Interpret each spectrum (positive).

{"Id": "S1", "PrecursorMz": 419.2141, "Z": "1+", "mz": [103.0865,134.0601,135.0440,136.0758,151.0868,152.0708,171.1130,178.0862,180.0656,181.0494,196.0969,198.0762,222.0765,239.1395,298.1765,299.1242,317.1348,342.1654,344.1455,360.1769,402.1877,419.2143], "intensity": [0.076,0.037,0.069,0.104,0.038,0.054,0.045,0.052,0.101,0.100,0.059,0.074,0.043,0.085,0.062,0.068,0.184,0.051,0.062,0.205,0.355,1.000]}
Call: Probably not a sample metabolite as such: calcium adduct ion, CaC14H36N4O6Na+. Observed at 0.9 min.

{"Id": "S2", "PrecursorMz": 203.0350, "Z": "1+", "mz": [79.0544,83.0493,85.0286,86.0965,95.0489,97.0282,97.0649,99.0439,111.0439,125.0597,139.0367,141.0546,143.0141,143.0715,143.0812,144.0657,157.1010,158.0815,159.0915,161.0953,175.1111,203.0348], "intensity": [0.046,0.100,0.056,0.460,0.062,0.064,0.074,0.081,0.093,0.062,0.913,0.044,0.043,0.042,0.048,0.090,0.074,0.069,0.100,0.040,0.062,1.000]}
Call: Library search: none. Formula: undetermined. Low-mass fragments fit 125.0597 C7H9O2+, 97.0282 C5H5O2+. Observed at 1.0 min.

{"Id": "S3", "PrecursorMz": 264.1079, "mz": [144.0656,190.0711], "intensity": [1.000,0.119], "annotation": ["C6H10NO3+","C7H12NO5+ (C3H6O2 lost)"]}
Call: Ion C10H18NO7+, likely [M+H]+ of C10H17NO7; structure open. Observed at 1.2 min.
Candidates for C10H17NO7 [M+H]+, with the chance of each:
- CC(O)C(NC(CCCC(=O)O)C(=O)O)C(=O)O (0.10)
- 2-acetamido-5-(2,3-dihydroxypropoxy)-5-oxopentanoic acid, CC(=O)NC(CCC(=O)OCC(O)CO)C(=O)O (0.08)
- none of these (0.82)

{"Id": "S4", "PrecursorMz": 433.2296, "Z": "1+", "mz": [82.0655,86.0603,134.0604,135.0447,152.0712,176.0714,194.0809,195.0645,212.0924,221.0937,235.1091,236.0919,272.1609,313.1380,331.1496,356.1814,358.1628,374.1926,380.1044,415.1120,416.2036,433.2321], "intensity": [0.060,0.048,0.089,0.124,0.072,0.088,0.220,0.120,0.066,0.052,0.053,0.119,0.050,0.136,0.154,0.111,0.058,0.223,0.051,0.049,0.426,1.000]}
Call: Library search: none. Tentative formulas, best first: C18H33N4O8+ 0.88. If C18H33N4O8+: fragments: 416.2036 C18H30N3O8+, 374.1926 C16H28N3O7+, 356.1814 C16H26N3O6+, 331.1496 C14H23N2O7+, 272.1609 C12H22N3O4+, 236.0919 C12H14NO4+, 212.0924 C10H14NO4+, 195.0645 C10H11O4+, 194.0809 C10H12NO3+, 176.0714 C10H10NO2+, 152.0712 C8H10NO2+, 135.0447 C8H7O2+, 134.0604 C8H8NO+, 86.0603 C4H8NO+, 82.0655 C5H8N+. Neutral losses: NH3 to 416.2036. Observed at 1.9 min.

{"Id": "S5", "PrecursorMz": 367.1867, "Z": "1+", "mz": [147.0919,157.1013,185.0966,187.0756,187.1116,201.0905,213.1270,215.1058,229.1221,233.1311,243.1015,257.1169,261.1137,275.1299,285.1130,289.1111,303.1246,307.1247,321.1385,331.1212,349.1357,367.1878], "intensity": [0.071,0.049,0.041,0.042,0.050,0.044,0.046,0.061,0.052,0.091,0.061,0.077,0.051,0.046,0.098,0.043,0.115,0.042,0.072,0.090,0.201,1.000], "annotation": ["C9H11N2+","C12H13+","C13H13O+","C12H11O2+","C13H15O+","C13H13O2+","C15H17O+","C14H15O2+","C15H17O2+","","C15H15O3+","C16H17O3+","","","C17H17O4+ (CH10N2O2 lost)","","","","","","","precursor"]}
Call: Ion formula probably C18H27N2O6+. This ion alone may not settle the call. Observed at 3.6 min.

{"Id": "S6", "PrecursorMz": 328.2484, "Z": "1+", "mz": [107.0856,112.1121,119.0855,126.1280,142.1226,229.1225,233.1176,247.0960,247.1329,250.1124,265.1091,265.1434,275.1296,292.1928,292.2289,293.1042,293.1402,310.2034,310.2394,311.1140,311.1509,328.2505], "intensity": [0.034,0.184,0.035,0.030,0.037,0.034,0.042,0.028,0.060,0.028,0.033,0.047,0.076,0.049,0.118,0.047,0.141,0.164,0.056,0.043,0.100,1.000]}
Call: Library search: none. Formula: undetermined. Low-mass fragments fit 142.1226 C8H16NO+, 126.1280 C8H16N+, 119.0855 C9H11+, 112.1121 C7H14N+, 107.0856 C8H11+. Observed at 5.1 min.

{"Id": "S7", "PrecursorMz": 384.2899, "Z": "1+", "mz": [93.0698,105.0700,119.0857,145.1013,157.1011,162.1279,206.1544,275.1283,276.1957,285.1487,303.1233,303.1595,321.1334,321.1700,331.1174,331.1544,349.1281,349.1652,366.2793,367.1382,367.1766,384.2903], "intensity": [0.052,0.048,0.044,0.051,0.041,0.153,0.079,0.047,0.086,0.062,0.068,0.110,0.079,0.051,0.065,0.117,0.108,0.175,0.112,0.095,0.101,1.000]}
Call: Ion formula probably C25H38NO2+. Observed at 5.6 min.

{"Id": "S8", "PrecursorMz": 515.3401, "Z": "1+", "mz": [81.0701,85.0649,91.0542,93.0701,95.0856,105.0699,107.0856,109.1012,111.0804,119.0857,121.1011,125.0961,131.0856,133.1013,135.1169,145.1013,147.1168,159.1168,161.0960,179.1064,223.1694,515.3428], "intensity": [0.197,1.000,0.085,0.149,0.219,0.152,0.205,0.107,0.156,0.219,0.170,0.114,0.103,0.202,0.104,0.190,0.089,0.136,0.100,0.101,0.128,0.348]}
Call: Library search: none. Tentative formulas, best first: C28H51O6S+ 0.54. Top candidate: [M+H]+ of C28H50O6S. If C28H51O6S+: fragments: 223.1694 C14H23O2+, 179.1064 C11H15O2+, 161.0960 C11H13O+, 147.1168 C11H15+, 135.1169 C10H15+, 131.0856 C10H11+, 125.0961 C8H13O+, 119.0857 C9H11+, 111.0804 C7H11O+, 109.1012 C8H13+, 107.0856 C8H11+, 105.0699 C8H9+, 95.0856 C7H11+, 93.0701 C7H9+, 91.0542 C7H7+, 85.0649 C5H9O+, 81.0701 C6H9+. Observed at 5.9 min.

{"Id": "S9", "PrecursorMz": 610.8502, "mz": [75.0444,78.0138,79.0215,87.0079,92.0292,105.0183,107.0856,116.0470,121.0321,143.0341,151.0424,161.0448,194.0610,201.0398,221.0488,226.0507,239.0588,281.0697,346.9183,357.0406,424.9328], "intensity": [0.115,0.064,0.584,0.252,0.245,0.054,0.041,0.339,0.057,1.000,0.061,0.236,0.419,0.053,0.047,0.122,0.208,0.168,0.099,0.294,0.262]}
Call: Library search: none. Formula: undetermined. Low-mass fragments fit 161.0448 C6H9O5+, 143.0341 C6H7O4+, 105.0183 C3H5O4+, 87.0079 C3H3O3+, 75.0444 C3H7O2+. Observed at 6.3 min.

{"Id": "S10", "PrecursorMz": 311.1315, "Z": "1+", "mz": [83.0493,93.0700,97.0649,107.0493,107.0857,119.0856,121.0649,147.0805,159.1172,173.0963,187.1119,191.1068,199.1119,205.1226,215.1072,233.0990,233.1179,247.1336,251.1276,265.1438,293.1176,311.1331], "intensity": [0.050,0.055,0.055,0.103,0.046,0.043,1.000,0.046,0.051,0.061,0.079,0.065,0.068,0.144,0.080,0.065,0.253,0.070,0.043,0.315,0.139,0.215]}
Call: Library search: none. Tentative formulas, best first: C16H23O4S+ 0.88. If C16H23O4S+: assigned ions: 265.1438 C15H21O4+, 251.1276 C14H19O4+, 247.1336 C15H19O3+, 233.1179 C14H17O3+, 233.0990 C14H17OS+, 215.1072 C14H15O2+, 205.1226 C13H17O2+, 199.1119 C14H15O+, 191.1068 C12H15O2+, 187.1119 C13H15O+, 173.0963 C12H13O+, 147.0805 C10H11O+, 121.0649 C8H9O+, 119.0856 C9H11+, 107.0857 C8H11+, 107.0493 C7H7O+, 97.0649 C6H9O+, 93.0700 C7H9+, 83.0493 C5H7O+. Observed at 6.4 min.

{"Id": "S11", "PrecursorMz": 251.1642, "Z": "1+", "mz": [81.0701,93.0700,95.0856,105.0699,107.0856,109.1012,111.0441,119.0855,121.1012,131.0857,133.1013,145.1013,159.1169,173.0963,177.0911,177.1274,187.1117,191.1068,205.1226,233.1174,233.1537,251.1646], "intensity": [0.212,0.240,0.274,0.228,0.278,0.195,0.224,0.233,0.337,0.204,0.227,0.349,0.245,0.284,0.255,0.203,0.237,0.352,0.481,0.355,0.278,1.000], "annotation": ["C6H9+","C7H9+","C7H11+","C8H9+","C8H11+","C8H13+","C6H7O2+","C9H11+","","C10H11+","","","","C12H13O+ (C3H10O2 lost)","C11H13O2+ (C4H10O lost)","C12H17O+ (C3H6O2 lost)","C13H15O+ (C2H8O2 lost)","C12H15O2+ (C3H8O lost)","C13H17O2+ (C2H6O lost)","","C15H21O2+ (H2O lost)","precursor"]}
Call: Ion C15H23O3+, likely [M+H]+ of C15H22O3; structure open. Observed at 6.5 min.

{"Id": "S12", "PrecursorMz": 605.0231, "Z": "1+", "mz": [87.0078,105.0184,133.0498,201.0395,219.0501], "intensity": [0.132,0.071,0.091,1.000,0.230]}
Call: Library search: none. Formula: undetermined. Low-mass fragments fit 133.0498 C5H9O4+, 105.0184 C3H5O4+, 87.0078 C3H3O3+. Observed at 7.1 min.

{"Id": "S13", "PrecursorMz": 603.0258, "mz": [87.0078,105.0184,133.0497,201.0395,219.0502], "intensity": [0.143,0.076,0.087,1.000,0.262], "annotation": ["C3H3O3+","C3H5O4+","C5H9O4+","",""]}
Call: Ion formula probably C26H24BrN2O6S2+. Class: Benzene and substituted derivatives. Observed at 7.1 min.

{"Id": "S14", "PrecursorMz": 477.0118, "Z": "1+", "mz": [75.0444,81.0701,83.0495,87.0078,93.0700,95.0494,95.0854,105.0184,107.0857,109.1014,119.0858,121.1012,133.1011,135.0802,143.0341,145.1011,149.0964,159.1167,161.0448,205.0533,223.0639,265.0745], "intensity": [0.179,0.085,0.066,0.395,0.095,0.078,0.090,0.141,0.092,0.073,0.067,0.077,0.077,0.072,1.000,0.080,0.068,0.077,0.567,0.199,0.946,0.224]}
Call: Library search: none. Tentative formulas, best first: C12H17N2O14S2+ 0.08. Low-mass fragments fit 161.0448 C6H9O5+, 149.0964 C10H13O+, 143.0341 C6H7O4+, 119.0858 C9H11+, 109.1014 C8H13+, 107.0857 C8H11+, 105.0184 C3H5O4+, 95.0854 C7H11+, 95.0494 C6H7O+, 93.0700 C7H9+, 87.0078 C3H3O3+, 83.0495 C5H7O+, 81.0701 C6H9+, 75.0444 C3H7O2+. Observed at 7.5 min.

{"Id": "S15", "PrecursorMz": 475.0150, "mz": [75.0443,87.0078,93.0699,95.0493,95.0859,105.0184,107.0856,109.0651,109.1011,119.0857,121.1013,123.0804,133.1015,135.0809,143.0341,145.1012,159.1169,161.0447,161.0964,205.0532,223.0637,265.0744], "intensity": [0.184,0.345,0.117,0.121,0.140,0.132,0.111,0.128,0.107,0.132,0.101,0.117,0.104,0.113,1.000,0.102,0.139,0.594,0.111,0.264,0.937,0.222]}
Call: Likely metal adduct ion. Observed at 7.5 min.

{"Id": "S16", "PrecursorMz": 344.2586, "Z": "1+", "mz": [93.0702,95.0860,97.0650,105.0701,107.0858,121.1017,135.0812,145.1015,152.1435,161.0967,214.1591,229.1828,231.1388,259.1342,263.1660,277.1449,291.1606,295.1547,303.1598,309.1706,314.2318,344.2598], "intensity": [0.011,0.010,0.014,0.013,0.011,0.010,0.010,0.009,0.073,0.009,0.075,0.103,0.011,0.014,0.011,0.015,0.012,0.014,0.009,0.021,0.010,1.000], "annotation": ["C7H9+","C7H11+","C6H9O+","C8H9+","C8H11+","","","","C10H18N+","C11H13O+","C15H20N+","C16H23N+•","C15H19O2+","","","","","","","","","precursor"]}
Call: Ion C22H34NO2+, likely [M+H]+ of C22H33NO2; structure open. Observed at 7.7 min.

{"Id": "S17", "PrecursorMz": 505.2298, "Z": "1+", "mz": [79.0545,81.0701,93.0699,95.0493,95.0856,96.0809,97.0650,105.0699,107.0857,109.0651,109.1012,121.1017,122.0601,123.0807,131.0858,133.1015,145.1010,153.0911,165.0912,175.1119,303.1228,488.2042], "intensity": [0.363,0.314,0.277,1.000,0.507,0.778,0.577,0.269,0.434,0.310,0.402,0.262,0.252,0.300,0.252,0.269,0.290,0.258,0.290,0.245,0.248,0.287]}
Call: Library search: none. Tentative formulas, best first: C24H33N4O8+ 0.78; C25H37N4O3S2+ 0.19. If C24H33N4O8+: fragments: 488.2042 C24H30N3O8+, 303.1228 C17H19O5+, 175.1119 C12H15O+, 165.0912 C10H13O2+, 153.0911 C9H13O2+, 131.0858 C10H11+, 123.0807 C8H11O+, 122.0601 C7H8NO+, 109.1012 C8H13+, 109.0651 C7H9O+, 107.0857 C8H11+, 105.0699 C8H9+, 97.0650 C6H9O+, 96.0809 C6H10N+, 95.0856 C7H11+, 95.0493 C6H7O+, 93.0699 C7H9+, 81.0701 C6H9+, 79.0545 C6H7+. Neutral losses: NH3 to 488.2042. Observed at 7.9 min.

{"Id": "S18", "PrecursorMz": 530.2070, "Z": "1+", "mz": [94.0652,95.0856,122.0965,164.1071,182.1177,512.1967,530.2072], "intensity": [0.149,0.062,1.000,0.098,0.304,0.049,0.824], "annotation": ["C6H8N+","C7H11+","C8H12N+","C10H14NO+","C10H16NO2+","C33H26N3O3+ (H2O lost)","precursor"]}
Call: Ion C33H28N3O4+, likely [M+H]+ of C33H27N3O4; structure open. A better scan would help confirm this. Observed at 8.4 min.

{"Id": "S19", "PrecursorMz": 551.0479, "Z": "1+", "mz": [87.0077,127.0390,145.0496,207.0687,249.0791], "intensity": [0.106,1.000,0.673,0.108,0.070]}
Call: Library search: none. Tentative formulas, best first: C21H20NaO14S+ 0.27. Low-mass fragments fit 145.0496 C6H9O4+, 127.0390 C6H7O3+, 87.0077 C3H3O3+. Observed at 8.8 min.

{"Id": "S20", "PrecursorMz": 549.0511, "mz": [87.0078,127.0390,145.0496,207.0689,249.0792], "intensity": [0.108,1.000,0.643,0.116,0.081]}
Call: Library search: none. Tentative formulas, best first: C15H23N2O16P2+ 0.21. Low-mass fragments fit 145.0496 C6H9O4+, 127.0390 C6H7O3+, 87.0078 C3H3O3+. Observed at 8.8 min.

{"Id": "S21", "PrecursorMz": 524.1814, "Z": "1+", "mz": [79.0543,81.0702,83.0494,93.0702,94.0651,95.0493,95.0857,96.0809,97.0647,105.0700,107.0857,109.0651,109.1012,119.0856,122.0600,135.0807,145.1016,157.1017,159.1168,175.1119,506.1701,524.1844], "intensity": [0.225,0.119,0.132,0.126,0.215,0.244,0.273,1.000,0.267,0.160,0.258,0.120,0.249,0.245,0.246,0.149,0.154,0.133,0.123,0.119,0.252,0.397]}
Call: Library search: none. Tentative formulas, best first: C30H26N3O6+ 0.54. Top candidate: [M+H]+ of C30H25N3O6. If C30H26N3O6+: assigned ions: 506.1701 C30H24N3O5+, 175.1119 C12H15O+, 157.1017 C12H13+, 122.0600 C7H8NO+, 119.0856 C9H11+, 109.1012 C8H13+, 109.0651 C7H9O+, 107.0857 C8H11+, 105.0700 C8H9+, 97.0647 C6H9O+, 96.0809 C6H10N+, 95.0857 C7H11+, 95.0493 C6H7O+, 94.0651 C6H8N+, 93.0702 C7H9+, 83.0494 C5H7O+, 81.0702 C6H9+, 79.0543 C6H7+. Neutral losses: H2O to 506.1701. Observed at 9.2 min.

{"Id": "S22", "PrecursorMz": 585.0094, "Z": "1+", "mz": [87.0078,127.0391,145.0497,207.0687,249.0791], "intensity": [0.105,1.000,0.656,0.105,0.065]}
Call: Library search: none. Formula: undetermined. Low-mass fragments fit 145.0497 C6H9O4+, 127.0391 C6H7O3+, 87.0078 C3H3O3+. Observed at 9.4 min.

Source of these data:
Source given for the study: environmental samples
Mass spectrometer: Q Exactive
Study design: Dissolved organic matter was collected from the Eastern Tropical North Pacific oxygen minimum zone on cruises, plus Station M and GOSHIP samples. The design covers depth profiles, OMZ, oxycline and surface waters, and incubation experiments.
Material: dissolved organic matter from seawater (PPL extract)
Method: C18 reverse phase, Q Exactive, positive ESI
Extract: solid phase extraction (PPL), methanol
Data set: Lab ETNP 2017 and 2018
